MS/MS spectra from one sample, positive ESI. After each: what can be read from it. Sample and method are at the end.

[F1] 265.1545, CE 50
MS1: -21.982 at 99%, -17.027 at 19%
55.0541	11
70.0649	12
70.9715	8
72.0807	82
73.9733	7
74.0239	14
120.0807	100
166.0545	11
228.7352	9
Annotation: Likely Valylphenylalanine, CC(C)C(N)C(=O)NC(Cc1ccccc1)C(=O)O or a close isomer (C14H20N2O3, [M+H]+). Class: Carboxylic acids and derivatives. (p = 0.82). RT 8.7 min.
Peak assignments: 120.0807 C8H10N+ | 74.0239 C2H4NO2+ | 72.0807 C4H10N+ | 70.0649 C4H8N+ | 55.0541 C4H7+
Structure candidates for C14H20N2O3 [M+H]+, most likely first: 0.36 Valylphenylalanine, CC(C)C(N)C(=O)NC(Cc1ccccc1)C(=O)O | 0.64 other

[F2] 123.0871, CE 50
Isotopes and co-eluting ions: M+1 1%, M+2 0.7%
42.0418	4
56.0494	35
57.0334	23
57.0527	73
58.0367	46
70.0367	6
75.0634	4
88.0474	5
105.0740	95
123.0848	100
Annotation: No confident formula. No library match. RT 9.0 min.

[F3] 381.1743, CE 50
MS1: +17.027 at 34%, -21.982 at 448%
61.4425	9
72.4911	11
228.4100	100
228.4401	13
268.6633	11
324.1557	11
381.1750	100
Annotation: Ion formula probably C15H26N4NaO6+. Another ion of the same compound would help confirm this. Much of the strong signal is not assigned to this ion. RT 9.2 min.

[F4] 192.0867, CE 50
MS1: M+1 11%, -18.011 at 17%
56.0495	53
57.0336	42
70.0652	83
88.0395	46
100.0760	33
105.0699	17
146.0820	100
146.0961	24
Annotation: C7H14NO5+; most likely C7H13NO5 as [M+H]+. No structure assigned. Class: Carboxylic acids and derivatives. (p = 0.84). RT 9.8 min.
Peak assignments: 146.0820 C6H12NO3+ (loss of CH2O2) | 100.0760 C5H10NO+ (loss of C2H4O4) | 88.0395 C3H6NO2+ | 70.0652 C4H8N+ | 57.0336 C3H5O+ | 56.0495 C3H6N+
Structure candidates for C7H13NO5 [M+H]+, most likely first: 0.23 CC(NC(C(=O)O)C(C)O)C(=O)O | 0.08 CC(CO)NC(CC(=O)O)C(=O)O | 0.69 other

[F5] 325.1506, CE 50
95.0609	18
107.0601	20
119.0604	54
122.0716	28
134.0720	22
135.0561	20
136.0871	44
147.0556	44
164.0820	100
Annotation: Ion formula probably C14H21N4O5+. (p = 0.86). RT 10.0 min.
Peak assignments: 164.0820 C8H10N3O+ | 147.0556 C8H7N2O+ | 136.0871 C7H10N3+ | 135.0561 C7H7N2O+ | 134.0720 C7H8N3+ | 122.0716 C6H8N3+ | 119.0604 C7H7N2+ | 107.0601 C6H7N2+ | 95.0609 C5H7N2+

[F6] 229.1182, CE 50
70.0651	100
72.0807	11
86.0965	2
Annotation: By mass alone: 72.0807 C4H10N+, 70.0651 C4H8N+. No confident formula. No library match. The spectrum may be mixed. RT 10.1 min.

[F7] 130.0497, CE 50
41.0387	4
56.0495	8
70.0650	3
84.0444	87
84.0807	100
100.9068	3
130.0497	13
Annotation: The ion is C5H8NO3+. The spectrum may be mixed. RT 10.1 min.

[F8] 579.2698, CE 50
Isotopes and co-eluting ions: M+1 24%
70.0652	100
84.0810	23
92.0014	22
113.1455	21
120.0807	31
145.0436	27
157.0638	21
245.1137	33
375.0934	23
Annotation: By mass alone: 120.0807 C8H10N+, 84.0810 C5H10N+, 70.0652 C4H8N+. No confident formula. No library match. RT 10.3 min.

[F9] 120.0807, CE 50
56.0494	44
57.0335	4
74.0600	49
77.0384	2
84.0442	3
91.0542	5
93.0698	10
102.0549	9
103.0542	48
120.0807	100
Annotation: The ion is C8H10N+. Possibly formed in the source. (p = 1.00) The spectrum may be mixed. RT 11.3 min.
Peak assignments: 120.0807 C8H10N+ (precursor) | 103.0542 C8H7+ (loss of NH3) | 93.0698 C7H9+ (loss of HCN) | 91.0542 C7H7+ (loss of CH3N) | 77.0384 C6H5+ (loss of C2H5N) | 56.0494 C3H6N+ (loss of C5H4)

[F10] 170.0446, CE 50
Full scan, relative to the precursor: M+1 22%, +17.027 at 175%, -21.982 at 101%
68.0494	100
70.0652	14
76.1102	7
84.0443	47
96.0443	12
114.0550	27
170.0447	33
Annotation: Neutral losses: C2H2O3 to 96.0443, C3H2O3 to 84.0443. By mass alone: 114.0550 C5H8NO2+, 96.0443 C5H6NO+, 84.0443 C4H6NO+, 68.0494 C4H6N+. No confident formula. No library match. RT 11.9 min.

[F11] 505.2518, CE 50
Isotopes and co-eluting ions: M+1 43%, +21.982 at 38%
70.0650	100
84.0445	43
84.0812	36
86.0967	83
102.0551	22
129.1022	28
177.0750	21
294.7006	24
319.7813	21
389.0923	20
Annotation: C21H38N5O7S+; most likely C21H37N5O7S as [M+H]+. No structure assigned. Class: Polypeptides. The selected precursor is its M+1 isotope peak. (p = 0.89). RT 12.0 min.

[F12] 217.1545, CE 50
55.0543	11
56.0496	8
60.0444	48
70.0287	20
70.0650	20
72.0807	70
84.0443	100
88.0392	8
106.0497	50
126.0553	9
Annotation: C10H21N2O3+; most likely C10H20N2O3 as [M+H]+. No structure assigned. Class: Carboxylic acids and derivatives. (p = 0.84) The spectrum may be mixed. RT 12.6 min.
Peak assignments: 106.0497 C3H8NO3+ | 88.0392 C3H6NO2+ | 84.0443 C4H6NO+ | 72.0807 C4H10N+ | 70.0650 C4H8N+ | 70.0287 C3H4NO+ | 60.0444 C2H6NO+ | 56.0496 C3H6N+ | 55.0543 C4H7+

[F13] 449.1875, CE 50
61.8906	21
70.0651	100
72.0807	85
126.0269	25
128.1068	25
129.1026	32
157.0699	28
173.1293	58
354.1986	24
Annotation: C17H29N4O10+; most likely C17H28N4O10 as [M+H]+. No structure assigned. Class: Polypeptides. This scan alone may not settle the call. (p = 0.93). RT 12.7 min.
Peak assignments: 173.1293 C8H17N2O2+ | 129.1026 C6H13N2O+ | 128.1068 C7H14NO+ | 72.0807 C4H10N+ | 70.0651 C4H8N+
Structure candidates for C17H28N4O10 [M+H]+, most likely first: 0.08 CC(C)C(NC(=O)C(N)C(C)O)C(=O)NC(CC(=O)O)C(=O)NC(CC(=O)O)C(=O)O (in silico) | 0.04 CC(C)C(NC(=O)C(N)C(C)O)C(=O)NC(CC(=O)NC(CC(=O)O)C(=O)O)C(=O)O (in silico) | 0.88 other

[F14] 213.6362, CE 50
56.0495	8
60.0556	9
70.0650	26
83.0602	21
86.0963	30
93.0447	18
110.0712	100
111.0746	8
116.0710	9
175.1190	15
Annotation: No confident formula. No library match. RT 12.9 min.

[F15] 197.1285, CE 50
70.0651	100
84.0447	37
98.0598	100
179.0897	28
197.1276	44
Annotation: C10H17N2O2+; most likely C10H16N2O2 as [M+H]+. No structure assigned. (p = 0.89) The spectrum may be mixed. RT 13.0 min.
Peak assignments: 197.1276 C10H17N2O2+ (precursor) | 98.0598 C5H8NO+ (loss of C5H9NO) | 84.0447 C4H6NO+ | 70.0651 C4H8N+

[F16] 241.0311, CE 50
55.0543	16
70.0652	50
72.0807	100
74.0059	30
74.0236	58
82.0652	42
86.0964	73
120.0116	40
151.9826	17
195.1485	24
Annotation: Likely Cystine, NC(CSSCC(N)C(=O)O)C(=O)O (C6H12N2O4S2, [M+H]+). (p = 0.80) The spectrum may be mixed. RT 13.5 min.
Peak assignments: 151.9826 C3H6NO2S2+ (loss of C3H7NO2) | 120.0116 C3H6NO2S+ | 86.0964 C5H12N+ | 82.0652 C5H8N+ | 74.0236 C2H4NO2+ | 74.0059 C2H4NS+ | 72.0807 C4H10N+ | 70.0652 C4H8N+ | 55.0543 C4H7+
Structure candidates for C6H12N2O4S2 [M+H]+, most likely first: 0.80 Cystine, NC(CSSCC(N)C(=O)O)C(=O)O | 0.20 other

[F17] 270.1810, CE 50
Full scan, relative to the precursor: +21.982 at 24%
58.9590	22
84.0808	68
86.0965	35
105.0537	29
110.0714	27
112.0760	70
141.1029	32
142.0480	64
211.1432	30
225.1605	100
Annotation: The ion is C13H24N3O3+. Class: Carboxylic acids and derivatives. This scan alone may not settle the call. (p = 0.92). RT 13.9 min.
Peak assignments: 225.1605 C12H21N2O2+ (loss of CH3NO) | 211.1432 C11H19N2O2+ (loss of C2H5NO) | 141.1029 C7H13N2O+ | 112.0760 C6H10NO+ | 110.0714 C5H8N3+ | 105.0537 C4H9O3+ | 86.0965 C5H12N+ | 84.0808 C5H10N+

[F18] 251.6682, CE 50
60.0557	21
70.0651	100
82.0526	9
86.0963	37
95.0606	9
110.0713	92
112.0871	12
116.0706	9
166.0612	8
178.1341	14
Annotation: No confident formula. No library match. RT 14.6 min.

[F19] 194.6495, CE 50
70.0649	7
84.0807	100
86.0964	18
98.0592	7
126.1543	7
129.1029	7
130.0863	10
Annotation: No confident formula. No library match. RT 15.1 min.

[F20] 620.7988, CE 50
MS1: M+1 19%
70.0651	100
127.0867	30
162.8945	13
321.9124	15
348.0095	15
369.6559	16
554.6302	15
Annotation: By mass alone: 127.0867 C6H11N2O+, 70.0651 C4H8N+. No confident formula. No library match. RT 15.5 min.

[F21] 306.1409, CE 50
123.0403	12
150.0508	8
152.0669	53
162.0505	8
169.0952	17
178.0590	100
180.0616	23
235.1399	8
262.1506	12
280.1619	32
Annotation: No confident formula. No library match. The spectrum may be mixed. RT 17.0 min.

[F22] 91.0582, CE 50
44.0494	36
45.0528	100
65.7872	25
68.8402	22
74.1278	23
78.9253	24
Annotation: The ion is C3H8NO2+. The selected precursor is its M+1 isotope peak. RT 17.9 min.

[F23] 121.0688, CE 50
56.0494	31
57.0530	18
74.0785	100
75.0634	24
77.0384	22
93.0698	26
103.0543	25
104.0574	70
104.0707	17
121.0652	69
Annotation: The ion is C4H10NO3+. The selected precursor is its M+1 isotope peak. The spectrum may be mixed. RT 17.9 min.

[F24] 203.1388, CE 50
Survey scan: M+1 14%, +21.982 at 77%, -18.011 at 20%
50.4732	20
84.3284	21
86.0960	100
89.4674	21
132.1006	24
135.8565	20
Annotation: C9H19N2O3+; most likely C9H18N2O3 as [M+H]+. No structure assigned. RT 19.0 min.

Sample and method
Species: Escherichia coli
Mass spectrometer: Thermo Orbitrap Exploris 240
This injection: time: 2 h; material: culture supernatant; dose: 4x MIC; strain: clinical isolate
Data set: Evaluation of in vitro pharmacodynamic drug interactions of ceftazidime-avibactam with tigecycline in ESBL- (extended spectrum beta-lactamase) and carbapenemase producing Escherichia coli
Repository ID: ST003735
